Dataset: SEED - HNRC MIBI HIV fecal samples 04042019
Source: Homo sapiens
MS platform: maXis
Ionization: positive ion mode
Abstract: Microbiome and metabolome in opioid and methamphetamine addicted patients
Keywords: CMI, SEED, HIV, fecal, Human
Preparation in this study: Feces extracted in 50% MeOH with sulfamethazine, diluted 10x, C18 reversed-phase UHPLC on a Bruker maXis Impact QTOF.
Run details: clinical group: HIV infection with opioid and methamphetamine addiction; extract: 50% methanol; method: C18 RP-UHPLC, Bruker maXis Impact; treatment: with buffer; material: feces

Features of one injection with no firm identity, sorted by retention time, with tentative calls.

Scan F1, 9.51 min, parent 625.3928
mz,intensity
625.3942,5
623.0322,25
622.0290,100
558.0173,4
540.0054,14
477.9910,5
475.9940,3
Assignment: Ion formula probably C32H58NaO10+. Another ion of the same compound would help confirm this. Much of the strong signal is not assigned to this ion.

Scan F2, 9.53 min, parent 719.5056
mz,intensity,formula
719.5076,100,precursor
717.8102,3,
717.5215,2,
604.4333,2,C34H61NaO7+•
603.4315,2,C34H60NaO7+ loss of C6H12O2
582.4829,2,
342.7688,2,
227.2022,3,C14H27O2+
Assignment: The ion is C40H72NaO9+. Another ion of the same compound would help confirm this.

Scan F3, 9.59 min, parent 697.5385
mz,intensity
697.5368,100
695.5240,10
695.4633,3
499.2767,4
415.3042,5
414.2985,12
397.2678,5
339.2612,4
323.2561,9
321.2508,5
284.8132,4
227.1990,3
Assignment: Ion formula probably C42H74NaO6+. This scan alone may not settle the call.

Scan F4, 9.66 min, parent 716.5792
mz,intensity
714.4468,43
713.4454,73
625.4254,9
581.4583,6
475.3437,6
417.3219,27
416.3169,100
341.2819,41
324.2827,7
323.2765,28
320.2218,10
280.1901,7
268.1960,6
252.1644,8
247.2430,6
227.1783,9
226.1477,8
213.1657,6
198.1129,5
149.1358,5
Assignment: Ion formula probably C44H78NO6+.

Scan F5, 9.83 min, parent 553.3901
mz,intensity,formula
553.3875,49,precursor
551.6351,26,
551.3632,6,
550.6309,58,
314.1855,20,
313.1817,100,C15H30NaO3S+
312.1713,5,
263.2010,13,
184.8894,6,
Assignment: Ion formula probably C30H58NaO5S+.
Chance of each structure for C30H58O5S [M+Na]+: Didodecyl 3,3'-sulphinylbispropionate, CCCCCCCCCCCCOC(=O)CC[S+]([O-])CCC(=O)OCCCCCCCCCCCC 0.42 | none of these 0.58

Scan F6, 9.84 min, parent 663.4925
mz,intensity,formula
663.4919,100,precursor
661.4781,4,
645.4839,6,C36H66N2NaO6+ loss of H2O
627.4292,4,
625.4226,7,
577.4630,9,
576.4559,14,
421.2688,14,C21H38N2NaO5+
345.2436,4,
342.7715,6,
334.2433,4,C23H30N2+•
284.8128,6,
200.8605,4,
Assignment: Ion formula probably C36H68N2NaO7+.
Chance of each structure for C36H68N2O7 [M+Na]+: CC(C)CCCCCCCCCCCC(=O)OC(CCCCCCCCCCC(C)C)CC(=O)NCC(=O)NC(CO)C(=O)O 0.48 | none of these 0.52

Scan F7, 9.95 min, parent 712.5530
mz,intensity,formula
710.5118,16,
709.5197,56,
709.1729,14,
474.3378,18,C29H46O5+•
431.2936,30,
430.2963,62,C26H40NO4+
412.2850,34,
356.2592,21,C23H34NO2+
355.2630,68,C24H35O2+
338.2510,17,C23H32NO+
337.2519,56,
319.2416,17,
310.2633,43,
309.2595,100,C23H33+
258.8151,16,
256.8220,12,
245.1563,20,C16H21O2+
239.1811,14,C18H23+
227.1458,12,C16H19O+
216.9223,19,
215.1805,16,C16H23+
196.8652,12,
187.1527,11,
153.0954,11,
151.0762,12,C9H11O2+
145.1017,31,C11H13+
80.9494,11,
Assignment: C44H74NO6+; most likely C44H73NO6 as [M+H]+. No structure assigned. This scan alone may not settle the call.
Chance of each structure for C44H73NO6 [M+H]+: CCCCCCCCC=CCCCCCCCC(=O)OC1CCC2(C)C(CCC3C2CC(=O)C2(C)C(C(C)CCC(=O)NCC(=O)O)CCC32)C1 (in silico) 0.13 | none of these 0.87

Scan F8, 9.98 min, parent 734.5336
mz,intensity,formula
734.5317,100,precursor
732.5176,5,
697.4926,10,
475.3422,10,
474.3448,25,C25H48NO7+
342.7758,6,
254.8240,4,
Assignment: Ion formula probably C41H72N3O8+.
Chance of each structure for C41H71N3O8 [M+H]+: Tildipirosin, CCC1OC(=O)CC(O)C(C)C(OC2OC(C)C(O)C(N(C)C)C2O)C(CCN2CCCCC2)CC(C)C(=O)C=CC(C)=CC1CN1CCCCC1 0.30 | none of these 0.70

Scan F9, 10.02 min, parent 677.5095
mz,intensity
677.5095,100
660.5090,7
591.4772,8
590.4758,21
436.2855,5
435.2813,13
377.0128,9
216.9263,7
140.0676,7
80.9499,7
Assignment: [M+Na]+ of C37H70N2O7; a weak lead is CC(C)CCCCCCCCCCCC(=O)OC(CCCCCCCCCCCC(C)C)CC(=O)NCC(=O)NC(CO)C(=O)O or something close to it.

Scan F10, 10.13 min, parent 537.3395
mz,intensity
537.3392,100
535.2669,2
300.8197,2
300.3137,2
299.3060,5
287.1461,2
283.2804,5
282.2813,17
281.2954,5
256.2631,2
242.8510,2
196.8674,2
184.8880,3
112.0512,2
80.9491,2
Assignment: Ion formula probably C28H50NaO8+. Another ion of the same compound would help confirm this.

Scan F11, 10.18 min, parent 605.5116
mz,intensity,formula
605.5123,100,precursor
603.4933,18,
603.4208,5,
324.2644,7,
323.2574,31,C18H36NaO3+
322.2464,2,
321.2397,10,
305.2501,2,C20H33O2+
184.8900,2,
80.9498,3,
Assignment: C36H70NaO5+; most likely C36H70O5 as [M+Na]+. No structure assigned. Another ion of the same compound would help confirm this.

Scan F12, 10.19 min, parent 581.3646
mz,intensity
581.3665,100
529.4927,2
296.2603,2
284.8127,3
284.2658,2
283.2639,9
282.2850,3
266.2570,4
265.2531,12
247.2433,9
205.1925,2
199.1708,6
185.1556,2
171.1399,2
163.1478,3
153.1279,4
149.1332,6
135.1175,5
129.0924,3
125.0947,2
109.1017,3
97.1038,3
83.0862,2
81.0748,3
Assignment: Small ions: 149.1332 C11H17+, 135.1175 C10H15+, 109.1017 C8H13+, 83.0862 C6H11+. No formula scored well. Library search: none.

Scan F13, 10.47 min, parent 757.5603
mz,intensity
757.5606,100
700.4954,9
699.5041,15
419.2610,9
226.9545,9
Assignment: Ion formula probably C44H78NaO8+. Another ion of the same compound would help confirm this.

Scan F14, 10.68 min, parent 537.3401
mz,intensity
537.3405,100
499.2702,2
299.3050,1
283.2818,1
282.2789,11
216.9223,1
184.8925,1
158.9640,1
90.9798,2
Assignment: Ion formula probably C28H50NaO8+. Another ion of the same compound would help confirm this.

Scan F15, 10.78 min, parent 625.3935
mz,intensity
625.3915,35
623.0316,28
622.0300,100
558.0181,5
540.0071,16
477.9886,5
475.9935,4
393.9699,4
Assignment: The ion is C32H58NaO10+. Another ion of the same compound would help confirm this. Much of the strong signal is not assigned to this ion.

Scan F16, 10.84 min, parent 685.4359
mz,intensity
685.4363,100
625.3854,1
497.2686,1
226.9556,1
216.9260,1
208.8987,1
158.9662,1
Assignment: The ion is C42H63NaO4P+. Another ion of the same compound would help confirm this.
